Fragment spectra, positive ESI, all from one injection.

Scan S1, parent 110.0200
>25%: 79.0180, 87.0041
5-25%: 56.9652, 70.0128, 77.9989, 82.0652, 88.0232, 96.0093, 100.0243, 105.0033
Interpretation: Probably not a sample metabolite as such: magnesium adduct ion, MgC2H4N3O+. This scan alone may not settle the call. Confidence 0.89. Elutes at 89 s.

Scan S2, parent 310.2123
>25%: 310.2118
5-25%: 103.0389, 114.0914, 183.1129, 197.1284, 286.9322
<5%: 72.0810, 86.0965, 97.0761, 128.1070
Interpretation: Fragments with one fitting formula: 128.1070 C7H14NO+, 114.0914 C6H12NO+, 103.0389 C4H7O3+, 97.0761 C5H9N2+, 86.0965 C5H12N+, 72.0810 C4H10N+. Formula: undetermined. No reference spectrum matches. Elutes at 87 s.

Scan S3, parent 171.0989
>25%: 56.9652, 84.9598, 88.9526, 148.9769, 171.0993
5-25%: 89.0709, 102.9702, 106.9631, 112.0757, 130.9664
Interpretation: Fragments with one fitting formula: 112.0757 C6H10NO+. Formula: undetermined. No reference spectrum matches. Elutes at 90 s.

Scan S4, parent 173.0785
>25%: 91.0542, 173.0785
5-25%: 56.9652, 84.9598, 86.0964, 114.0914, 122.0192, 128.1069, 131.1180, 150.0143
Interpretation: Formula: undetermined. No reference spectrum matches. Elutes at 85 s.

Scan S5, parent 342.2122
>25%: 87.0441 [C4H7O2+], 89.0597 [C4H9O2+], 103.0390 [C4H7O3+], 133.0859, 297.1537 [C12H25O8+ loss of C2H7N]
5-25%: 131.0702 [C6H11O3+], 147.0652 [C6H11O4+], 177.1122 [C8H17O4+], 191.0914, 279.1436 [C12H23O7+ loss of C2H9NO]
Interpretation: [M+NH4]+ of C14H28O8; a weak lead is CCOC(=O)COCCOCCOCCOCCOCCO or something close to it. Confidence 0.51. Elutes at 85 s.
Ranked candidates for C14H28O8 [M+NH4]+: CCOC(=O)COCCOCCOCCOCCOCCO: 0.42; other: 0.58

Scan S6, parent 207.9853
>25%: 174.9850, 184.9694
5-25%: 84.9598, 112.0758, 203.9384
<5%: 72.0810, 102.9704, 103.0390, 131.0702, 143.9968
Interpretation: Probably not a sample metabolite as such: calcium adduct ion, CaC6H6N3OS+. Confidence 0.63. Elutes at 89 s.

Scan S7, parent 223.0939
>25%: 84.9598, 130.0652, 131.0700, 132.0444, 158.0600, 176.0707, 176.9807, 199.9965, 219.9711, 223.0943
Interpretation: Fragments with one fitting formula: 131.0700 C6H11O3+, 130.0652 C9H8N+. Formula: undetermined. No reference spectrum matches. Elutes at 83 s.

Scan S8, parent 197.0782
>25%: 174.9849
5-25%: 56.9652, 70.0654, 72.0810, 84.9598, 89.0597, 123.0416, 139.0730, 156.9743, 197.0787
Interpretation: Best ion formula, uncertain: C8H14NaO4+. The call may need more than this one scan. Much of the strong signal is not assigned to this ion. Elutes at 85 s.

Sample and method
Organism or sample type: Homo sapiens
MS platform: Q Exactive
Study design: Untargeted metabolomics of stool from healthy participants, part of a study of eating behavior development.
Extract: ethanol-water (9:1)
Material: stool
Clinical group: healthy
Method: C18 RP-UHPLC, Q Exactive, positive mode
Title: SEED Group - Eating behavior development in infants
Keywords: Metabolomics
